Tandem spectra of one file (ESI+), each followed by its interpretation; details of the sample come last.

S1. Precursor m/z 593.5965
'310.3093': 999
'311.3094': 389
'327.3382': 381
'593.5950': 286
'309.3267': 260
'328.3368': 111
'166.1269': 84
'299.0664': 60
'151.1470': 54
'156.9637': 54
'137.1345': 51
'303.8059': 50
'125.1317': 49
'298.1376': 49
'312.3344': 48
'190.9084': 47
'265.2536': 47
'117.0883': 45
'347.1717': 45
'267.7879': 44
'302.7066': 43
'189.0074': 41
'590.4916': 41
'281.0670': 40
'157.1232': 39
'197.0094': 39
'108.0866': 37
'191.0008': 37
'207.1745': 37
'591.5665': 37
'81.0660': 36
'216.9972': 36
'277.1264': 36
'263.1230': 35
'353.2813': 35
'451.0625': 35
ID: [M+H]+ of C38H76N2O2; a weak lead is CCCCCCCCCCCCCCCCCC(=O)NCCNC(=O)CCCCCCCCCCCCCCCCC or something close to it. A better scan would help confirm this. Eluted at 554 s.
Ranked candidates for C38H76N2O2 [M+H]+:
  CCCCCCCCCCCCCCCCCC(=O)NCCNC(=O)CCCCCCCCCCCCCCCCC 0.62
  something else 0.38

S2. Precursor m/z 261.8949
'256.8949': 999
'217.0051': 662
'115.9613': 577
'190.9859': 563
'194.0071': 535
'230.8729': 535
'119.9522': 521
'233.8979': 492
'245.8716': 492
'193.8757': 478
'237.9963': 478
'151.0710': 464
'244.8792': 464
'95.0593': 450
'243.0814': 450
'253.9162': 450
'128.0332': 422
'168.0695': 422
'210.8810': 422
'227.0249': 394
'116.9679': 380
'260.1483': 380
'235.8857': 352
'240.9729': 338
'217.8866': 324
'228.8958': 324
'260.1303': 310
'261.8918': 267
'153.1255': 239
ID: Ion formula probably C4H2BrNNaO6+. A better scan would help confirm this. Some main peaks are unassigned, so the spectrum may be mixed. Eluted at 597 s.

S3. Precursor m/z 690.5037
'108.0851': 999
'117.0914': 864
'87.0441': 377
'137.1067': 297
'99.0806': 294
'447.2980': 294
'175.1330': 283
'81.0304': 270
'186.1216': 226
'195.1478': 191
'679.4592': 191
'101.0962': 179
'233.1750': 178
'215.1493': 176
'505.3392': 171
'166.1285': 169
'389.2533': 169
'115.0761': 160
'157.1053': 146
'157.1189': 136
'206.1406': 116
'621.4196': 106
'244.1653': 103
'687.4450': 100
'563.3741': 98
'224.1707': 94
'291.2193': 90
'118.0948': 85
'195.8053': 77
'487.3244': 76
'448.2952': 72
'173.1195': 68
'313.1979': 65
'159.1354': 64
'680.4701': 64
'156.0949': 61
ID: Low-mass fragments fit 137.1067 C8H13N2+, 117.0914 C6H13O2+, 115.0761 C6H11O2+, 87.0441 C4H7O2+. Eluted at 550 s.

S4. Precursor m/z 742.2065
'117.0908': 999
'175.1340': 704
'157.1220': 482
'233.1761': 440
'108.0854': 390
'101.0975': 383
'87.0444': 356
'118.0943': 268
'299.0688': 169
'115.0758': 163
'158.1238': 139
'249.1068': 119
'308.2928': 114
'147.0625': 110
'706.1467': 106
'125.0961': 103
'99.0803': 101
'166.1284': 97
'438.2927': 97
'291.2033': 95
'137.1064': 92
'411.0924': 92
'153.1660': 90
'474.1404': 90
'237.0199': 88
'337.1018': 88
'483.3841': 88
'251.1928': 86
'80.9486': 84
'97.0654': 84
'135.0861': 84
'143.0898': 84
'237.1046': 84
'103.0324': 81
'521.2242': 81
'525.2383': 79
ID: Low-mass fragments fit 115.0758 C6H11O2+, 97.0654 C6H9O+, 87.0444 C4H7O2+. Eluted at 556 s.

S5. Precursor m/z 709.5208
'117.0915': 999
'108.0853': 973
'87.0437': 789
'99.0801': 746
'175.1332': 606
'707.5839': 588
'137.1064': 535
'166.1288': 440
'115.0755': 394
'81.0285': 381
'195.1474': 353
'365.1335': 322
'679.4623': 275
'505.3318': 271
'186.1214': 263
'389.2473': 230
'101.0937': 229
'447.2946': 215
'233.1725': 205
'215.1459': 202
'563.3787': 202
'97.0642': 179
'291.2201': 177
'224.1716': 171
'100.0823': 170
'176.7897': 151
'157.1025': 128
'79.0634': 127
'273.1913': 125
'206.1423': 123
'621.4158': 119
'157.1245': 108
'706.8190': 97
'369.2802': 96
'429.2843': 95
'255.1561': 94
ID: Low-mass fragments fit 117.0915 C6H13O2+, 87.0437 C4H7O2+. Eluted at 580 s.

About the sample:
Instrument: maXis
Run details: run type: blank
Data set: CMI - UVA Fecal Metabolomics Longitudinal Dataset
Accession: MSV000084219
